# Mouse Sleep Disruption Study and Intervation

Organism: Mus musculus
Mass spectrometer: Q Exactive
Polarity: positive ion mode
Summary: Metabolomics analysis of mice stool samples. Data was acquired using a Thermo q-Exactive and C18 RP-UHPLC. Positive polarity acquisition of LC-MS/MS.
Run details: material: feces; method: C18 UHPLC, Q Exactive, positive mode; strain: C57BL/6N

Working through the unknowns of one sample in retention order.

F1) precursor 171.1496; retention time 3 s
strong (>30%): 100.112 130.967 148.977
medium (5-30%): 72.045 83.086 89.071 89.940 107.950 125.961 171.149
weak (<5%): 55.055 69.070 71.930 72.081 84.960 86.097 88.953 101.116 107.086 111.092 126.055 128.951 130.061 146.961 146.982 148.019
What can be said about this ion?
Best ion formula, uncertain: C9H19N2O+. Much of the strong signal is not assigned to this ion.

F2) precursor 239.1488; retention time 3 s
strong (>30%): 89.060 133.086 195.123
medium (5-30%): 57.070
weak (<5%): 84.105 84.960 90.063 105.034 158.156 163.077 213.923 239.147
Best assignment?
[M+H]+ of C10H22O6, probably pentaethylene glycol, OCCOCCOCCOCCOCCO. Likely class: Organooxygen compounds.
Annotated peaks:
m/z 239.147 precursor
m/z 195.123 C8H19O5+ loss of C2H4O
m/z 133.086 C6H13O3+ (*CCOCCOCCO)
m/z 89.060 C4H9O2+ (*CCOCCO)
m/z 57.070 C4H9+ loss of C6H14O6
Ranked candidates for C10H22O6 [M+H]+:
0.86 pentaethylene glycol, OCCOCCOCCOCCOCCO
0.14 none of these

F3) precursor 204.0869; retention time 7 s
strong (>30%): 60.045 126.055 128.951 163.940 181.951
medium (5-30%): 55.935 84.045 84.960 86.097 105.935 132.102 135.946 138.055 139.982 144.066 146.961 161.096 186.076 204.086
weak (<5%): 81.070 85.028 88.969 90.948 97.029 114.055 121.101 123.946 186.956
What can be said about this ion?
Tentatively N-acetylglucosamine, CC(=O)NC1C(O)OC(CO)C(O)C1O or a related isomer (C8H15NO6, [M+H-H2O]+).
Annotated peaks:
m/z 204.086 precursor
m/z 186.076 C8H12NO4+ loss of H2O
m/z 144.066 C6H10NO3+ loss of C2H4O2
m/z 138.055 C7H8NO2+ loss of CH6O3
m/z 132.102 C6H14NO2+ loss of C2O3
m/z 126.055 C6H8NO2+ loss of C2H6O3
m/z 86.097 C5H12N+ loss of C3H2O5
m/z 85.028 C4H5O2+ loss of C4H9NO3
m/z 84.045 C4H6NO+ loss of C4H8O4
m/z 60.045 C2H6NO+ loss of C6H8O4
Ranked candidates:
0.20 N-acetylglucosamine, CC(=O)NC1C(O)OC(CO)C(O)C1O as [M+H-H2O]+
0.08 N-Acetyl-glucopyranosylamine, CC(=O)NC1OC(CO)C(O)C(O)C1O as [M+H-H2O]+
0.06 CC1=NC2C(O1)OC(CO)C(O)C2O as [M+H]+
0.04 N-Acetyl-D-Mannosamine, CC(=O)NC(C=O)C(O)C(O)C(O)CO as [M+H-H2O]+
0.62 none of these

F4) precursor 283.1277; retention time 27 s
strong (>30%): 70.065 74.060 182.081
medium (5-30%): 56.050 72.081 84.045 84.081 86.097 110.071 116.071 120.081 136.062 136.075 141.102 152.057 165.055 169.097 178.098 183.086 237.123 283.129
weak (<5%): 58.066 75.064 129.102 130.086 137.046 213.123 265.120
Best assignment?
[M+H]+ of C13H18N2O5; probably Thr-Tyr, CC(O)C(N)C(=O)NC(Cc1ccc(O)cc1)C(=O)O or a near isomer. Likely class: Carboxylic acids and derivatives.
Annotated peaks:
m/z 283.129 precursor
m/z 237.123 C12H17N2O3+ loss of CH2O2
m/z 182.081 C9H12NO3+ loss of C4H7NO2
m/z 169.097 C8H13N2O2+ loss of C5H6O3
m/z 165.055 C9H9O3+ loss of C4H10N2O2
m/z 141.102 C7H13N2O+ loss of C6H6O4
m/z 136.075 C8H10NO+ loss of C5H9NO4
m/z 136.062 C4H10NO4+ loss of C9H9NO
m/z 130.086 C6H12NO2+ loss of C7H7NO3
m/z 116.071 C5H10NO2+ loss of C8H9NO3
m/z 86.097 C5H12N+ loss of C8H7NO5
m/z 84.081 C5H10N+ loss of C8H9NO5
m/z 84.045 C4H6NO+ loss of C9H13NO4
m/z 74.060 C3H8NO+
m/z 72.081 C4H10N+
m/z 70.065 C4H8N+
m/z 56.050 C3H6N+
Ranked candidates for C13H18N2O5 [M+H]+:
0.74 Thr-Tyr, CC(O)C(N)C(=O)NC(Cc1ccc(O)cc1)C(=O)O
0.26 none of these

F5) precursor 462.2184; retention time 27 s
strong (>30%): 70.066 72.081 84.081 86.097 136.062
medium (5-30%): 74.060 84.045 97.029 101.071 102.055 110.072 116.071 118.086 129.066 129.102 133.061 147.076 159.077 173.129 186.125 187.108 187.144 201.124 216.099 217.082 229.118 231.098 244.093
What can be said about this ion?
Best ion formula, uncertain: C18H32N5O9+.
Annotated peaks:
m/z 244.093 C9H14N3O5+
m/z 231.098 C9H15N2O5+
m/z 229.118 C10H17N2O4+
m/z 217.082 C8H13N2O5+
m/z 216.099 C8H14N3O4+
m/z 201.124 C9H17N2O3+
m/z 187.144 C9H19N2O2+
m/z 187.108 C8H15N2O3+
m/z 186.125 C8H16N3O2+
m/z 173.129 C8H17N2O2+
m/z 159.077 C6H11N2O3+
m/z 147.076 C5H11N2O3+
m/z 136.062 C5H6N5+
m/z 133.061 C4H9N2O3+
m/z 129.066 C5H9N2O2+
m/z 118.086 C5H12NO2+
m/z 116.071 C5H10NO2+
m/z 110.072 C5H8N3+
m/z 102.055 C4H8NO2+
m/z 101.071 C4H9N2O+
m/z 97.029 C5H5O2+
m/z 86.097 C5H12N+
m/z 84.081 C5H10N+
m/z 84.045 C4H6NO+
m/z 74.060 C3H8NO+
m/z 72.081 C4H10N+
m/z 70.066 C4H8N+

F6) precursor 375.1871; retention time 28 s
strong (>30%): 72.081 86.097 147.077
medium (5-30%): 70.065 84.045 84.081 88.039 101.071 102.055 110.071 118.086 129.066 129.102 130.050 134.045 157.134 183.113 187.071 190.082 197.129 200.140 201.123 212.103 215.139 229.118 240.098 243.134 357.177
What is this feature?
Tentatively Leu-Asp-Gln, CC(C)CC(N)C(=O)NC(CC(=O)O)C(=O)NC(CCC(N)=O)C(=O)O or a related isomer (C15H26N4O7, [M+H]+). Likely class: Polypeptides.
Annotated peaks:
m/z 357.177 C15H25N4O6+ loss of H2O
m/z 243.134 C11H19N2O4+ loss of C4H8N2O3
m/z 240.098 C10H14N3O4+ loss of C5H13NO3
m/z 229.118 C10H17N2O4+ loss of C5H10N2O3
m/z 215.139 C10H19N2O3+ loss of C5H8N2O4
m/z 212.103 C9H14N3O3+ loss of C6H13NO4
m/z 201.123 C9H17N2O3+ loss of C6H10N2O4
m/z 200.140 C9H18N3O2+ loss of C6H9NO5
m/z 197.129 C10H17N2O2+ loss of C5H10N2O5
m/z 190.082 C6H12N3O4+ loss of C9H15NO3
m/z 187.071 C7H11N2O4+ loss of C8H16N2O3
m/z 183.113 C9H15N2O2+ loss of C6H12N2O5
m/z 157.134 C8H17N2O+
m/z 147.077 C5H11N2O3+
m/z 134.045 C4H8NO4+
m/z 130.050 C5H8NO3+
m/z 129.066 C5H9N2O2+
m/z 118.086 C5H12NO2+
m/z 110.071 C5H8N3+
m/z 102.055 C4H8NO2+
m/z 101.071 C4H9N2O+
m/z 88.039 C3H6NO2+
m/z 86.097 C5H12N+
m/z 84.081 C5H10N+
m/z 84.045 C4H6NO+
m/z 72.081 C4H10N+
m/z 70.065 C4H8N+
Ranked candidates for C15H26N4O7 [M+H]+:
0.16 Leu-Asp-Gln, CC(C)CC(N)C(=O)NC(CC(=O)O)C(=O)NC(CCC(N)=O)C(=O)O
0.84 none of these

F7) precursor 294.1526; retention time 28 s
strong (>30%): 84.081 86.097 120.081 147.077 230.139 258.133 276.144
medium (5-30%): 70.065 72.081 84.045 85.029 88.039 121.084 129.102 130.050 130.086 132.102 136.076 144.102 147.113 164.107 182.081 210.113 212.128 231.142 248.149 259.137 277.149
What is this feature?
Fragments with one fitting formula: 164.107 C10H14NO+, 147.113 C6H15N2O2+, 147.077 C5H11N2O3+, 144.102 C7H14NO2+, 130.086 C6H12NO2+, 88.039 C3H6NO2+, 86.097 C5H12N+, 85.029 C4H5O2+, 84.081 C5H10N+, 84.045 C4H6NO+, 72.081 C4H10N+, 70.065 C4H8N+.

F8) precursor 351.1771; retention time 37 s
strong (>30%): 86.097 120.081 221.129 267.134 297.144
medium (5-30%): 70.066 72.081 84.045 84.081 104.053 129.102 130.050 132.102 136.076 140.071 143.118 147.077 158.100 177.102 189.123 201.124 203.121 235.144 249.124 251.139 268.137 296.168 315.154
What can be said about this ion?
C14H27N2O8+; most likely C14H26N2O8 as [M+H]+. No structure assigned. Likely class: Carboxylic acids and derivatives.
Annotated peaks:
m/z 315.154 C14H23N2O6+ loss of 2 H2O
m/z 297.144 C14H21N2O5+ loss of 3 H2O
m/z 267.134 C13H19N2O4+ loss of CH8O4
m/z 251.139 C13H19N2O3+ loss of CH8O5
m/z 249.124 C13H17N2O3+ loss of CH10O5
m/z 235.144 C13H19N2O2+ loss of CH8O6
m/z 221.129 C12H17N2O2+ loss of C2H10O6
m/z 201.124 C9H17N2O3+ loss of C5H10O5
m/z 189.123 C8H17N2O3+ loss of C6H10O5
m/z 177.102 C10H13N2O+ loss of C4H14O7
m/z 147.077 C5H11N2O3+
m/z 143.118 C7H15N2O+
m/z 140.071 C7H10NO2+
m/z 136.076 C8H10NO+
m/z 132.102 C6H14NO2+
m/z 130.050 C5H8NO3+
m/z 86.097 C5H12N+
m/z 84.081 C5H10N+
m/z 84.045 C4H6NO+
m/z 72.081 C4H10N+
m/z 70.066 C4H8N+
Ranked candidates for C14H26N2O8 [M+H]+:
0.10 CC(C)CC(NC(=O)CNCC(=O)C(O)C(O)C(O)CO)C(=O)O (in silico)
0.03 CCC(C)C(NC(=O)CNCC(=O)C(O)C(O)C(O)CO)C(=O)O (in silico)
0.87 none of these

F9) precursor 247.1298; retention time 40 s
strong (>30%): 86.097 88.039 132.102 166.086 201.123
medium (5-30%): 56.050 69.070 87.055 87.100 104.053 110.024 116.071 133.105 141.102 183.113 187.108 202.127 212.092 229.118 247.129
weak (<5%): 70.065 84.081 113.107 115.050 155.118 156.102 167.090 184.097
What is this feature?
C10H19N2O5+; most likely C10H18N2O5 as [M+H]+. No structure assigned. Likely class: Carboxylic acids and derivatives.
Annotated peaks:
m/z 247.129 precursor
m/z 229.118 C10H17N2O4+ loss of H2O
m/z 212.092 C10H14NO4+ loss of H2O + NH3
m/z 201.123 C9H17N2O3+ loss of CH2O2
m/z 187.108 C8H15N2O3+ loss of C2H4O2
m/z 184.097 C9H14NO3+ loss of CH5NO2
m/z 183.113 C9H15N2O2+ loss of CH2O2 + H2O
m/z 166.086 C9H12NO2+ loss of CH7NO3
m/z 156.102 C8H14NO2+ loss of C2H5NO3
m/z 155.118 C8H15N2O+ loss of C2H4O4
m/z 141.102 C7H13N2O+ loss of C3H6O4
m/z 132.102 C6H14NO2+ loss of C4H5NO3
m/z 116.071 C5H10NO2+ loss of C5H9NO3
m/z 115.050 C4H7N2O2+ loss of C6H12O3
m/z 113.107 C6H13N2+ loss of C4H6O5
m/z 110.024 C5H4NO2+ loss of C5H15NO3
m/z 88.039 C3H6NO2+ loss of C7H13NO3
m/z 87.055 C3H7N2O+ loss of C7H12O4
m/z 86.097 C5H12N+ loss of C5H7NO5
m/z 70.065 C4H8N+ loss of C6H11NO5
m/z 69.070 C5H9+ loss of C5H10N2O5
m/z 56.050 C3H6N+ loss of C7H13NO5
Ranked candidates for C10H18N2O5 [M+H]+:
0.30 aspartylleucine, CC(C)CC(NC(=O)C(N)CC(=O)O)C(=O)O
0.23 Asp-Ile, CCC(C)C(NC(=O)C(N)CC(=O)O)C(=O)O
0.47 none of these

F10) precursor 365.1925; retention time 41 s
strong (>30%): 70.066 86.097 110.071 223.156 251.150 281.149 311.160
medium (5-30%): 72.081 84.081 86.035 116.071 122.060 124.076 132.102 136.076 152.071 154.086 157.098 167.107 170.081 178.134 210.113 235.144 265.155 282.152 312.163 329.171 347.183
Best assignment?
Best ion formula, uncertain: C15H29N2O8+.
Annotated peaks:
m/z 347.183 C15H27N2O7+ loss of H2O
m/z 329.171 C15H25N2O6+ loss of 2 H2O
m/z 311.160 C15H23N2O5+ loss of 3 H2O
m/z 281.149 C14H21N2O4+ loss of CH8O4
m/z 265.155 C14H21N2O3+ loss of CH8O5
m/z 251.150 C11H23O6+ loss of C4H6N2O2
m/z 235.144 C13H19N2O2+ loss of C2H10O6
m/z 223.156 C13H21NO2+•
m/z 170.081 C8H12NO3+ loss of C7H17NO5
m/z 167.107 C10H15O2+ loss of C5H14N2O6
m/z 157.098 C7H13N2O2+
m/z 154.086 C8H12NO2+
m/z 152.071 C8H10NO2+
m/z 136.076 C8H10NO+
m/z 132.102 C6H14NO2+
m/z 124.076 C7H10NO+
m/z 122.060 C7H8NO+
m/z 116.071 C5H10NO2+
m/z 86.097 C5H12N+
m/z 84.081 C5H10N+
m/z 72.081 C4H10N+
m/z 70.066 C4H8N+

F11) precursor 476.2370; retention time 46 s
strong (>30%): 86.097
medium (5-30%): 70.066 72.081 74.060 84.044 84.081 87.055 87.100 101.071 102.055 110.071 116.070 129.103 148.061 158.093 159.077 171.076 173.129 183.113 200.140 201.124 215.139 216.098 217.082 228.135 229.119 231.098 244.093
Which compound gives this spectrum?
Best ion formula, uncertain: C19H34N5O9+. A better scan would help confirm this.
Annotated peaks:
m/z 244.093 C9H14N3O5+
m/z 231.098 C9H15N2O5+
m/z 229.119 C10H17N2O4+
m/z 228.135 C10H18N3O3+
m/z 217.082 C8H13N2O5+
m/z 216.098 C8H14N3O4+
m/z 215.139 C10H19N2O3+
m/z 201.124 C9H17N2O3+
m/z 200.140 C9H18N3O2+
m/z 183.113 C9H15N2O2+
m/z 173.129 C8H17N2O2+
m/z 171.076 C7H11N2O3+
m/z 159.077 C6H11N2O3+
m/z 158.093 C6H12N3O2+
m/z 148.061 C5H10NO4+
m/z 116.070 C5H10NO2+
m/z 110.071 C5H8N3+
m/z 102.055 C4H8NO2+
m/z 101.071 C4H9N2O+
m/z 87.055 C3H7N2O+
m/z 86.097 C5H12N+
m/z 84.081 C5H10N+
m/z 84.044 C4H6NO+
m/z 74.060 C3H8NO+
m/z 72.081 C4H10N+
m/z 70.066 C4H8N+

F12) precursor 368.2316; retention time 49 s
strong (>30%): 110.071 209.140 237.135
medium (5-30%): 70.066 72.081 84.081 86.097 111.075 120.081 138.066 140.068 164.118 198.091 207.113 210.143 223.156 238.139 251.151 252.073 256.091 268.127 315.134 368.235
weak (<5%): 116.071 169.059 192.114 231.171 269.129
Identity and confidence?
C17H30N5O4+; most likely C17H29N5O4 as [M+H]+. No structure assigned. A better scan would help confirm this.
Annotated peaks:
m/z 251.151 C12H19N4O2+ loss of C5H11NO2
m/z 237.135 C11H17N4O2+ loss of C6H13NO2
m/z 223.156 C11H19N4O+ loss of C6H11NO3
m/z 209.140 C10H17N4O+ loss of C7H13NO3
m/z 207.113 C11H15N2O2+ loss of C6H15N3O2
m/z 198.091 C13H12NO+ loss of C4H18N4O3
m/z 164.118 C9H14N3+
m/z 138.066 C6H8N3O+
m/z 116.071 C5H10NO2+
m/z 110.071 C5H8N3+
m/z 86.097 C5H12N+
m/z 84.081 C5H10N+
m/z 72.081 C4H10N+
m/z 70.066 C4H8N+

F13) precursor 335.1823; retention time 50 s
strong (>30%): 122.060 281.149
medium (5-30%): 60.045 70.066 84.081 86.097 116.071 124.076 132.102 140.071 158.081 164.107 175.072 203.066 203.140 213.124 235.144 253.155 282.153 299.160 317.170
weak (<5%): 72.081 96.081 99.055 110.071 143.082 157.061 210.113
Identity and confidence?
C14H27N2O7+; most likely C14H26N2O7 as [M+H]+. No structure assigned.
Annotated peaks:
m/z 317.170 C14H25N2O6+ loss of H2O
m/z 299.160 C14H23N2O5+ loss of 2 H2O
m/z 281.149 C14H21N2O4+ loss of 3 H2O
m/z 253.155 C13H21N2O3+ loss of CH6O4
m/z 235.144 C13H19N2O2+ loss of CH8O5
m/z 213.124 C10H17N2O3+ loss of C4H10O4
m/z 210.113 C11H16NO3+ loss of C3H11NO4
m/z 203.140 C9H19N2O3+ loss of C5H8O4
m/z 203.066 C7H11N2O5+ loss of C7H16O2
m/z 175.072 C6H11N2O4+ loss of C8H16O3
m/z 164.107 C10H14NO+ loss of C4H13NO6
m/z 158.081 C7H12NO3+ loss of C7H15NO4
m/z 140.071 C7H10NO2+ loss of C7H17NO5
m/z 132.102 C6H14NO2+
m/z 124.076 C7H10NO+
m/z 122.060 C7H8NO+
m/z 116.071 C5H10NO2+
m/z 99.055 C4H7N2O+
m/z 96.081 C6H10N+
m/z 86.097 C5H12N+
m/z 84.081 C5H10N+
m/z 72.081 C4H10N+
m/z 70.066 C4H8N+
m/z 60.045 C2H6NO+

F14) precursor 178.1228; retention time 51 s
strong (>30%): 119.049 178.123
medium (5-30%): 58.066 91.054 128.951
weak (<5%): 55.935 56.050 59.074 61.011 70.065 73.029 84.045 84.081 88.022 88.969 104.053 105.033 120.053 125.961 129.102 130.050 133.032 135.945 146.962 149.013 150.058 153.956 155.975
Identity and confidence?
[M]+ of C11H16NO, probably trimethyl(phenacyl)azanium, C[N+](C)(C)CC(=O)c1ccccc1.
Annotated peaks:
m/z 178.123 precursor
m/z 119.049 C8H7O+ (*CC(=O)c1ccccc1)
m/z 91.054 C7H7+ loss of C4H9NO
m/z 84.081 C5H10N+ loss of C6H6O
m/z 84.045 C4H6NO+ loss of C7H10
m/z 70.065 C4H8N+ loss of C7H8O
m/z 58.066 C3H8N+ dimethyliminium
m/z 56.050 C3H6N+ loss of C8H10O
Ranked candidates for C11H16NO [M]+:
0.75 trimethyl(phenacyl)azanium, C[N+](C)(C)CC(=O)c1ccccc1
0.25 none of these

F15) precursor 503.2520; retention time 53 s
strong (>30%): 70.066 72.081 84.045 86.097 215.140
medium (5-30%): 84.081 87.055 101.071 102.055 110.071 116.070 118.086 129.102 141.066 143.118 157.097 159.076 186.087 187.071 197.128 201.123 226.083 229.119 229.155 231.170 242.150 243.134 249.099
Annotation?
Fragments with one fitting formula: 159.076 C6H11N2O3+, 157.097 C7H13N2O2+, 141.066 C6H9N2O2+, 118.086 C5H12NO2+, 116.070 C5H10NO2+, 102.055 C4H8NO2+, 101.071 C4H9N2O+, 87.055 C3H7N2O+, 86.097 C5H12N+, 84.081 C5H10N+, 84.045 C4H6NO+, 72.081 C4H10N+, 70.066 C4H8N+.

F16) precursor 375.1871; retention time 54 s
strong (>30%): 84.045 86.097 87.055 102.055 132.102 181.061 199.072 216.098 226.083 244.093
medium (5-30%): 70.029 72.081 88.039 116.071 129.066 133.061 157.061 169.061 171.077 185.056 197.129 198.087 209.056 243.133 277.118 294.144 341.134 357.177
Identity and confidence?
Tentatively Asn-Glu-Ile, CCC(C)C(NC(=O)C(CCC(=O)O)NC(=O)C(N)CC(N)=O)C(=O)O or a related isomer (C15H26N4O7, [M+H]+). Likely class: Polypeptides.
Annotated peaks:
m/z 357.177 C15H25N4O6+ loss of H2O
m/z 294.144 C14H20N3O4+ loss of CH7NO3
m/z 277.118 C14H17N2O4+ loss of CH10N2O3
m/z 244.093 C9H14N3O5+ loss of C6H13NO2
m/z 243.133 C11H19N2O4+ loss of C4H8N2O3
m/z 226.083 C9H12N3O4+ loss of C6H15NO3
m/z 216.098 C8H14N3O4+ loss of C7H13NO3
m/z 199.072 C8H11N2O4+ loss of C7H16N2O3
m/z 198.087 C8H12N3O3+ loss of C7H15NO4
m/z 197.129 C10H17N2O2+ loss of C5H10N2O5
m/z 185.056 C7H9N2O4+ loss of C8H18N2O3
m/z 181.061 C8H9N2O3+ loss of C7H18N2O4
m/z 171.077 C7H11N2O3+
m/z 169.061 C7H9N2O3+
m/z 157.061 C6H9N2O3+
m/z 133.061 C4H9N2O3+
m/z 132.102 C6H14NO2+
m/z 129.066 C5H9N2O2+
m/z 116.071 C5H10NO2+
m/z 102.055 C4H8NO2+
m/z 88.039 C3H6NO2+
m/z 87.055 C3H7N2O+
m/z 86.097 C5H12N+
m/z 84.045 C4H6NO+
m/z 72.081 C4H10N+
m/z 70.029 C3H4NO+
Ranked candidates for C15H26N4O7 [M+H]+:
0.34 Asn-Glu-Ile, CCC(C)C(NC(=O)C(CCC(=O)O)NC(=O)C(N)CC(N)=O)C(=O)O
0.03 Asn-Glu-Leu, CC(C)CC(NC(=O)C(CCC(=O)O)NC(=O)C(N)CC(N)=O)C(=O)O
0.63 none of these

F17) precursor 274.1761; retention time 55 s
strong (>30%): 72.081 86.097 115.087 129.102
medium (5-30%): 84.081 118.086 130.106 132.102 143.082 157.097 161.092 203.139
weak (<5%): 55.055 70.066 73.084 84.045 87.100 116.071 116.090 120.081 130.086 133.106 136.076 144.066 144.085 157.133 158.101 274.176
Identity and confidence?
C12H24N3O4+; most likely C12H23N3O4 as [M+H]+. No structure assigned. A better scan would help confirm this.
Annotated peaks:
m/z 274.176 precursor
m/z 203.139 C9H19N2O3+ loss of C3H5NO
m/z 161.092 C6H13N2O3+ loss of C6H11NO
m/z 157.133 C8H17N2O+ loss of C4H7NO3
m/z 157.097 C7H13N2O2+ loss of C5H11NO2
m/z 144.066 C6H10NO3+ loss of C6H14N2O
m/z 143.082 C6H11N2O2+ loss of C6H13NO2
m/z 132.102 C6H14NO2+ loss of C6H10N2O2
m/z 118.086 C5H12NO2+ loss of C7H12N2O2
m/z 115.087 C5H11N2O+ loss of C7H13NO3
m/z 86.097 C5H12N+ loss of C7H12N2O4
m/z 84.081 C5H10N+ loss of C7H14N2O4
m/z 72.081 C4H10N+

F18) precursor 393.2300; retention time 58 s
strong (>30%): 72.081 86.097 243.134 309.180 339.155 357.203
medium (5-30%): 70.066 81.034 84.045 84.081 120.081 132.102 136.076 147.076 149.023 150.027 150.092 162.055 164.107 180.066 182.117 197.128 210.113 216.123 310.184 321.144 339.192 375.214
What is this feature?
Fragments with one fitting formula: 164.107 C10H14NO+, 150.092 C9H12NO+, 147.076 C5H11N2O3+, 86.097 C5H12N+, 84.081 C5H10N+, 84.045 C4H6NO+, 81.034 C5H5O+, 72.081 C4H10N+, 70.066 C4H8N+.

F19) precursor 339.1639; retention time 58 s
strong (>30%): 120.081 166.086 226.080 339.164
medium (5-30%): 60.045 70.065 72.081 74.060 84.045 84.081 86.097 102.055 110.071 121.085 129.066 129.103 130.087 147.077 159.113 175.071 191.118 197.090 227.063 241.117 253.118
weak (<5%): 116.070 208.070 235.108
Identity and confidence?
C13H24N4NaO5+; most likely C13H24N4O5 as [M+Na]+. No structure assigned.
Annotated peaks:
m/z 339.164 precursor
m/z 253.118 C12H17N2O4+ loss of CH7N2NaO
m/z 241.117 C9H18N2NaO4+ loss of C4H6N2O
m/z 235.108 C12H15N2O3+ loss of CH9N2NaO2
m/z 227.063 C7H12N2NaO5+ loss of C6H12N2
m/z 226.080 C7H13N3NaO4+ loss of C6H11NO
m/z 208.070 C7H11N3NaO3+ loss of C6H13NO2
m/z 197.090 C7H14N2NaO3+ loss of C6H10N2O2
m/z 191.118 C11H15N2O+ loss of C2H9N2NaO4
m/z 175.071 C6H11N2O4+ loss of C7H13N2NaO
m/z 166.086 C9H12NO2+ loss of C4H12N3NaO3
m/z 159.113 C7H15N2O2+ loss of C6H9N2NaO3
m/z 147.077 C5H11N2O3+ loss of C8H13N2NaO2
m/z 130.087 C6H12NO2+
m/z 129.066 C5H9N2O2+
m/z 116.070 C5H10NO2+
m/z 110.071 C5H8N3+
m/z 102.055 C4H8NO2+
m/z 86.097 C5H12N+
m/z 84.081 C5H10N+
m/z 84.045 C4H6NO+
m/z 74.060 C3H8NO+
m/z 72.081 C4H10N+
m/z 70.065 C4H8N+
m/z 60.045 C2H6NO+
